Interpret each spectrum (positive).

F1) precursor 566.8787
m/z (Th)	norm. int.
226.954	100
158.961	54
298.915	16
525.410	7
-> Reads as inorganic or metal-containing ion. A better scan would help confirm this. Observed at 8.3 min.

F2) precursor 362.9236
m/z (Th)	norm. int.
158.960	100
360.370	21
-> Reads as inorganic or metal-containing ion. Observed at 7.5 min.

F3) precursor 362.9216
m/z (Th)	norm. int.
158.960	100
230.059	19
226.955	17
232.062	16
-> Reads as inorganic or metal-containing ion. Observed at 8.6 min.

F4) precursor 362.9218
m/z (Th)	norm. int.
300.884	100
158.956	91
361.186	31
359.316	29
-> Reads as inorganic or metal-containing ion. Observed at 5.5 min.

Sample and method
Study organism: Multiple
Mass spectrometer: micrOTOF-Q II
Preparation in this study: Ethyl acetate extracts of isolate cultures; LC-MS on micrOTOF-Q II.
Study design: Soil bacterial isolates were grown in media with high or low phosphate, with or without Arabidopsis root exudate, to see how phosphate and exudate change their metabolites. Each isolate from box one of the library was extracted with ethyl acetate.
Sample: extract: ethyl acetate; treatment: root exudate added; strain: isolate 208
